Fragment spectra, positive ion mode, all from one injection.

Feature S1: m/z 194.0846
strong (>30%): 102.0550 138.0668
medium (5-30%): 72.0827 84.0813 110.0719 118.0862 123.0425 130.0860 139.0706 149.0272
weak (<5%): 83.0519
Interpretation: Ion formula C7H16NO3S+; adduct and structure open. This scan alone may not settle the call. Much of the strong signal is not assigned to this ion. Eluted at 0.3 min.

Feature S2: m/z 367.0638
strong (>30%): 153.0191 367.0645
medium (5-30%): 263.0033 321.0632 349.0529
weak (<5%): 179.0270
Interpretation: Tentatively Theogallin, O=C(OC1CC(O)(C(=O)O)CC(O)C1O)c1cc(O)c(O)c(O)c1 or a related isomer (C14H16O10, [M+Na]+). Class: Organooxygen compounds. Eluted at 0.4 min.
Ranked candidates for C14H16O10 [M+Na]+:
- Theogallin, O=C(OC1CC(O)(C(=O)O)CC(O)C1O)c1cc(O)c(O)c(O)c1 (48%)
- 4-O-Galloylquinic acid, O=C(OC1C(O)CC(O)(C(=O)O)CC1O)c1cc(O)c(O)c(O)c1 (20%)
- galloylquinic acid, O=C(c1cc(O)c(O)c(O)c1)C1C(O)C(O)C(O)CC1(O)C(=O)O (15%)
- O=C(O)C1(O)CC(O)C(O)C(O)(C(=O)c2cc(O)c(O)c(O)c2)C1 (5%)
- something else (12%)
Annotated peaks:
- 153.0191 C7H5O4+
- 263.0033 C8H7O10+
- 349.0529 C14H14NaO9+
- 367.0645 precursor

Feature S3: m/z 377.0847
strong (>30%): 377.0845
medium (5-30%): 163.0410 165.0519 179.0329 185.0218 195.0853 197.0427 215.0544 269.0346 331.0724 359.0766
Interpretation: Ion formula C16H18NaO9+; adduct and structure open. This scan alone may not settle the call. Eluted at 2.2 min.

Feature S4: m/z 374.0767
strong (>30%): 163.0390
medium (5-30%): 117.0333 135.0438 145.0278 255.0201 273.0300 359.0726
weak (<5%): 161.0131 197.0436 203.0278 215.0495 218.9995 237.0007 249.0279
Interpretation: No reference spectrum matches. No formula scored well. Eluted at 2.3 min.

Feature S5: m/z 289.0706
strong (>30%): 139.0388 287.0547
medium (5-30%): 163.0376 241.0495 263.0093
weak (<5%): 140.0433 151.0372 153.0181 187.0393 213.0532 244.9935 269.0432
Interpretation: Ion C15H13O6+, likely [M+H]+ of C15H12O6; structure open. Eluted at 3.4 min.

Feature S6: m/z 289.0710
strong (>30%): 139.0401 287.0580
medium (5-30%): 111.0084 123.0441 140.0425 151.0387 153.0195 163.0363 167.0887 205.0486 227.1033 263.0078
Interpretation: Ion C15H13O6+, likely [M+H]+ of C15H12O6; structure open. This scan alone may not settle the call. Eluted at 3.8 min.
Ranked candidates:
- 4-(5,7-dihydroxy-2H-chromen-3-yl)benzene-1,2,3-triol, Oc1cc(O)c2c(c1)OCC(c1ccc(O)c(O)c1O)=C2 as [M+H]+ (6%)
- Oc1ccc2c(c1)OC1c3c(O)cc(O)cc3OC2C1O as [M+H]+ (4%)
- Epigallocatechin, Oc1cc(O)c2c(c1)OC(c1cc(O)c(O)c(O)c1)C(O)C2 as [M+H-H2O]+ (3%)
- 2-(3,4-dihydroxyphenyl)-4H-chromene-4,5,7-triol, Oc1cc(O)c2c(c1)OC(c1ccc(O)c(O)c1)=CC2O as [M+H]+ (3%)
- something else (84%)
Annotated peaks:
- 111.0084 C5H3O3+
- 123.0441 C7H7O2+
- 139.0401 C7H7O3+
- 151.0387 C8H7O3+
- 153.0195 C7H5O4+

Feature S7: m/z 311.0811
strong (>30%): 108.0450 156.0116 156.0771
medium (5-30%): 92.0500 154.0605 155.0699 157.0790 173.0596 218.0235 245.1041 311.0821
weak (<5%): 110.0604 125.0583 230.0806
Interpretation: Likely Sulfadimethoxine, COc1cc(NS(=O)(=O)c2ccc(N)cc2)nc(OC)n1 (C12H14N4O4S, [M+H]+). Class: Benzene and substituted derivatives. Eluted at 4.4 min.
Ranked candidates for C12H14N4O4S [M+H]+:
- Sulfadimethoxine, COc1cc(NS(=O)(=O)c2ccc(N)cc2)nc(OC)n1 (79%)
- sulphamoprine, COc1cc(OC)nc(NS(=O)(=O)c2ccc(N)cc2)n1 (9%)
- Sulfadoxine, COc1ncnc(NS(=O)(=O)c2ccc(N)cc2)c1OC (5%)
- something else (7%)
Annotated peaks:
- 92.0500 C6H6N+ (piece *c1ccc(N)cc1)
- 108.0450 C6H6NO+
- 110.0604 C6H8NO+
- 154.0605 C6H8N3O2+ (piece *Nc1cc(OC)nc(OC)n1)
- 155.0699 C8H11O3+
- 156.0116 C6H6NO2S+ (piece *S(=O)(=O)c1ccc(N)cc1)
- 156.0771 C6H10N3O2+ (piece *Nc1cc(OC)nc(OC)n1)
- 218.0235 C6H8N3O4S+ (piece *S(=O)(=O)Nc1cc(OC)nc(OC)n1)
- 245.1041 C12H13N4O2+
- 311.0821 precursor

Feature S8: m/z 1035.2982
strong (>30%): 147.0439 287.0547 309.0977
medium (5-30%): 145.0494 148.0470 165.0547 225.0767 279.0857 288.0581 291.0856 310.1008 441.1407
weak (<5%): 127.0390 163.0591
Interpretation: Tentatively CC1OC(OCC2OC(Oc3c(-c4ccc(O)cc4)oc4cc(O)cc(O)c4c3=O)C(OC(=O)C=Cc3ccc(O)cc3)C(OC3OCC(O)C(O)C3O)C2O)C(O)C(OC2OC(CO)C(O)C(O)C2O)C1O or a related isomer (C47H54O26, [M+H]+). Class: Flavonoids. Eluted at 4.5 min.
Ranked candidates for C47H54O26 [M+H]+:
- CC1OC(OCC2OC(Oc3c(-c4ccc(O)cc4)oc4cc(O)cc(O)c4c3=O)C(OC(=O)C=Cc3ccc(O)cc3)C(OC3OCC(O)C(O)C3O)C2O)C(O)C(OC2OC(CO)C(O)C(O)C2O)C1O (40%)
- CC1OC(OCC2OC(Oc3c(-c4ccc(O)cc4)oc4cc(O)cc(O)c4c3=O)C(OC(=O)C=Cc3ccc(O)cc3)C(OC3OC(CO)C(O)C(O)C3O)C2O)C(O)C(OC2OCC(O)C(O)C2O)C1O (in silico) (4%)
- something else (56%)
Annotated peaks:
- 127.0390 C6H7O3+
- 145.0494 C6H9O4+
- 147.0439 C9H7O2+
- 165.0547 C9H9O3+
- 225.0767 C11H13O5+
- 279.0857 C14H15O6+
- 287.0547 C15H11O6+
- 291.0856 C15H15O6+
- 309.0977 C15H17O7+
- 441.1407 C20H25O11+

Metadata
Source given for the study: food metagenome
Instrument: maXis
Study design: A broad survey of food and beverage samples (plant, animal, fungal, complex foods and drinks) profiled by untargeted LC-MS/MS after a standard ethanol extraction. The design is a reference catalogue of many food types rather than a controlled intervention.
Food category: food_source_plant
Method: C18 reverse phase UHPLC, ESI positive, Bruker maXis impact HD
Setting: solid material, frozen
Material: Tea_leaf_unsweetened
Extract: ethanol-water (19:1)
Data set: GFOP - Food - Beverage - Data set 1
